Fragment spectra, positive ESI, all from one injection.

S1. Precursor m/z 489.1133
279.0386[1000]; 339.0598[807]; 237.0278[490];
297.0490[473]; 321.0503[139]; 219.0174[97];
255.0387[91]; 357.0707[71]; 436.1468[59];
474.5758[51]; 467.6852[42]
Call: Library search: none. Formula: undetermined. Retention 1.9 min.

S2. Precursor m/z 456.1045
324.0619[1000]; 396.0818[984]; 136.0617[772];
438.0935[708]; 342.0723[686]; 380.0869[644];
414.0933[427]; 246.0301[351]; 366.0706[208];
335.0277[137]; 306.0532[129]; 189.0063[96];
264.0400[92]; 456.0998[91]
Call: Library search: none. Formula: undetermined. Neutral losses: H2O to 438.0935, C2H2O to 414.0933, C5H8O4 to 324.0619. Retention 1.9 min.

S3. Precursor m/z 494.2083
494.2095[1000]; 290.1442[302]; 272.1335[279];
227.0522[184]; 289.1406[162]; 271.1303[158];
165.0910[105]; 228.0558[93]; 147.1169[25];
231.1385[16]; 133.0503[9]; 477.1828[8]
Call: Ion C23H34NaO10+, likely [M+Na]+ of C23H34O10; structure open. What was isolated is the M+1 isotope of that ion. (p = 0.88). Retention 4.0 min.

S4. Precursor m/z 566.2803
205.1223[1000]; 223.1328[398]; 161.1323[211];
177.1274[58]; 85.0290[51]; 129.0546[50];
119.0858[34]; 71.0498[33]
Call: Best ion formula, uncertain: C25H44NO13+. (p = 0.78). Retention 4.1 min.
Structure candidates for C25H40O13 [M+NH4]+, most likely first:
- CC1=CC(=O)CC(C)(C)C1(O)C=CC(O)COC1OC(COC2OC(C)C(O)C(O)C2O)C(O)C(O)C1O, p=0.20
- not listed, p=0.80
Annotated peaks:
- 85.0290: C4H5O2+
- 129.0546: C6H9O3+
- 161.1323: C12H17+
- 177.1274: C12H17O+
- 205.1223: C13H17O2+
- 223.1328: C13H19O3+

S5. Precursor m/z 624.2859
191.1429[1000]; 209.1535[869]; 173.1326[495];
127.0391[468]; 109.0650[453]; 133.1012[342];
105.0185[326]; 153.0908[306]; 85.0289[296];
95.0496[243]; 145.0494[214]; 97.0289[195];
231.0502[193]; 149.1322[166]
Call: [M+NH4]+ of C27H42O15; a weak lead is CC(CCC1C(CO)=CC(=O)CC1(C)C)OC1OC(COC(=O)CC(=O)O)C(O)C(O)C1OC1OCC(O)(CO)C1O or something close to it. (p = 0.50). Retention 4.3 min.
Structure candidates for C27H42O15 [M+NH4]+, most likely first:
- CC(CCC1C(CO)=CC(=O)CC1(C)C)OC1OC(COC(=O)CC(=O)O)C(O)C(O)C1OC1OCC(O)(CO)C1O, p=0.23
- not listed, p=0.77
Annotated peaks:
- 85.0289: C4H5O2+
- 95.0496: C6H7O+
- 97.0289: C5H5O2+
- 105.0185: C3H5O4+
- 109.0650: C7H9O+
- 127.0391: C6H7O3+
- 133.1012: C10H13+
- 145.0494: C6H9O4+
- 149.1322: C11H17+
- 153.0908: C9H13O2+
- 173.1326: C13H17+
- 191.1429: C13H19O+
- 209.1535: C13H21O2+
- 231.0502: C9H11O7+

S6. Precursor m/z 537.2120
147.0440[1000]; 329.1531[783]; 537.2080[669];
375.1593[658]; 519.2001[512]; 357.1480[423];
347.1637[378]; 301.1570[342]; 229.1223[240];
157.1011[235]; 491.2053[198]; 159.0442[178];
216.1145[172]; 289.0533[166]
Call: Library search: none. Ranked ion formulas (unconfirmed): C22H37N2O11S+ (100% of fragment height). Neutral losses: H2O to 519.2001, CH2O2 to 491.2053, C6H10O5 to 375.1593, C6H12O6 to 357.1480. By mass alone: 157.1011 C12H13+. Retention 4.5 min.

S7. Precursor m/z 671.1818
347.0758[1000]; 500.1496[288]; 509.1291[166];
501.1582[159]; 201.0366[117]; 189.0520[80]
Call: Ion C29H35O18+, likely [M+H]+ of C29H34O18; structure open. (p = 0.81). Retention 4.5 min.
Structure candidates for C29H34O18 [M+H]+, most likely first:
- Limocitrin 3-O-sophoroside, COc1cc(-c2oc3c(OC)c(O)cc(O)c3c(=O)c2OC2OC(CO)C(O)C(O)C2OC2OC(CO)C(O)C(O)C2O)ccc1O, p=0.12
- not listed, p=0.88
Annotated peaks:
- 347.0758: C17H15O8+
- 501.1582: C22H29O13+
- 509.1291: C23H25O13+

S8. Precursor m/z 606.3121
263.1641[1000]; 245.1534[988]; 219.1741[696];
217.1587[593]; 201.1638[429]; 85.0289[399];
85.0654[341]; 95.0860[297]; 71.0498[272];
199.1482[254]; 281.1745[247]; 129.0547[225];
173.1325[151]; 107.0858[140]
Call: Best ion formula, uncertain: C28H48NO13+. (p = 0.81). Retention 4.6 min.
Annotated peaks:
- 71.0498: C4H7O+
- 85.0289: C4H5O2+
- 85.0654: C5H9O+
- 95.0860: C7H11+
- 107.0858: C8H11+
- 129.0547: C6H9O3+
- 173.1325: C13H17+
- 199.1482: C15H19+
- 201.1638: C15H21+
- 217.1587: C15H21O+
- 219.1741: C15H23O+
- 245.1534: C16H21O2+
- 263.1641: C16H23O3+
- 281.1745: C16H25O4+

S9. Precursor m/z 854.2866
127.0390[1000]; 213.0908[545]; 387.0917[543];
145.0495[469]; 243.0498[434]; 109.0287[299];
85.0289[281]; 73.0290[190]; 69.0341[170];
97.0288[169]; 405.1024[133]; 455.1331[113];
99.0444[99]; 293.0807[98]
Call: Ion C42H48NO18+, likely [M+NH4]+ of C42H44O18; structure open. (p = 0.87). Retention 4.6 min.
Annotated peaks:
- 69.0341: C4H5O+
- 73.0290: C3H5O2+
- 85.0289: C4H5O2+
- 97.0288: C5H5O2+
- 99.0444: C5H7O2+
- 109.0287: C6H5O2+
- 127.0390: C6H7O3+
- 145.0495: C6H9O4+
- 213.0908: C14H13O2+
- 243.0498: C10H11O7+
- 293.0807: C18H13O4+
- 387.0917: C16H19O11+
- 405.1024: C16H21O12+
- 455.1331: C24H23O9+

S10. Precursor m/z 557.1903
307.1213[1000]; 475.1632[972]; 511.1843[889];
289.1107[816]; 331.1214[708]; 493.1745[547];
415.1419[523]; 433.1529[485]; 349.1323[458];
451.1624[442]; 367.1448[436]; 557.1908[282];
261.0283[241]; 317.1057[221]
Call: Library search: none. Ranked ion formulas (unconfirmed): C31H29N2O8+ (100% of fragment height). Neutral losses: CH2O2 to 511.1843, CH2O2 + H2O to 493.1745. Retention 4.6 min.

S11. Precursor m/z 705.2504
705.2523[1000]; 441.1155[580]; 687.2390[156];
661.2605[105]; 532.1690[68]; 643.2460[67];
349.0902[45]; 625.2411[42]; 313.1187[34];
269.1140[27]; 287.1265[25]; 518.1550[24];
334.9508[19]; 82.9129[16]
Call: Ion C36H42NaO13+, likely [M+Na]+ of C36H42O13; structure open. (p = 0.79). Retention 4.8 min.
Annotated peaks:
- 269.1140: C15H18NaO3+
- 287.1265: C15H20NaO4+
- 313.1187: C20H18NaO2+
- 349.0902: C15H18NaO8+
- 441.1155: C21H22NaO9+
- 532.1690: C28H29NaO9+•
- 625.2411: C35H38NaO9+ (CH4O4 lost)
- 661.2605: C35H42NaO11+ (CO2 lost)
- 687.2390: C36H40NaO12+ (H2O lost)
- 705.2523: precursor

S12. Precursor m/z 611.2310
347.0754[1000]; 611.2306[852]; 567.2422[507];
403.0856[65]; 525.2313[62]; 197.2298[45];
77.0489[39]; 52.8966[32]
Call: Best ion formula, uncertain: C27H40NaO14+. (p = 0.68). Retention 4.9 min.
Annotated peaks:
- 347.0754: C15H16NaO8+
- 525.2313: C24H38NaO11+ (C3H2O3 lost)
- 567.2422: C26H40NaO12+ (CO2 lost)
- 611.2306: precursor

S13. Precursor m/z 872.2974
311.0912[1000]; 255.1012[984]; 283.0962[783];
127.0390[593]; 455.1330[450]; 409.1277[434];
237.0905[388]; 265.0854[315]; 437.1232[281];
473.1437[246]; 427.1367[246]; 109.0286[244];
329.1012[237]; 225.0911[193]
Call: Best ion formula, uncertain: C40H51NNaO19+. Another ion of the same compound would help confirm this. (p = 0.66). Retention 5.0 min.
Annotated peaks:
- 109.0286: C6H5O2+
- 127.0390: C6H7O3+
- 225.0911: C15H13O2+
- 237.0905: C16H13O2+
- 255.1012: C16H15O3+
- 265.0854: C17H13O3+
- 283.0962: C17H15O4+
- 311.0912: C18H15O5+
- 427.1367: C21H24NaO8+

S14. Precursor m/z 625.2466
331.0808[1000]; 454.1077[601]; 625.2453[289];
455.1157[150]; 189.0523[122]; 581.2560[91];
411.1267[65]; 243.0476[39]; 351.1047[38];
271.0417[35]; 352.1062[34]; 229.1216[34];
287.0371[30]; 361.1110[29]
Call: Best ion formula, uncertain: C28H42NaO14+. Another ion of the same compound would help confirm this. (p = 0.52). Retention 5.0 min.
Annotated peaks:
- 189.0523: C9H10NaO3+
- 411.1267: C17H24NaO10+
- 454.1077: C18H23NaO12+•
- 455.1157: C18H24NaO12+
- 581.2560: C27H42NaO12+ (CO2 lost)
- 625.2453: precursor

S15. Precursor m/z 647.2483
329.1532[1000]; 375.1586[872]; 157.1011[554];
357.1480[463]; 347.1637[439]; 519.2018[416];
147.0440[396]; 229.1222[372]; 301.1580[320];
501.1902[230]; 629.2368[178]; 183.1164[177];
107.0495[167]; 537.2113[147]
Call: Best ion formula, uncertain: C36H39O11+. (p = 0.79). Retention 5.0 min.
Annotated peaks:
- 107.0495: C7H7O+
- 147.0440: C9H7O2+
- 157.1011: C12H13+
- 183.1164: C14H15+
- 229.1222: C15H17O2+
- 301.1580: C22H21O+
- 329.1532: C23H21O2+
- 347.1637: C23H23O3+
- 357.1480: C24H21O3+
- 375.1586: C24H23O4+
- 501.1902: C30H29O7+
- 519.2018: C30H31O8+
- 537.2113: C30H33O9+
- 629.2368: C36H37O10+ (H2O lost)

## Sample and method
Organism or sample type: Tetraneuris herbacea
MS platform: Orbitrap Fusion
Run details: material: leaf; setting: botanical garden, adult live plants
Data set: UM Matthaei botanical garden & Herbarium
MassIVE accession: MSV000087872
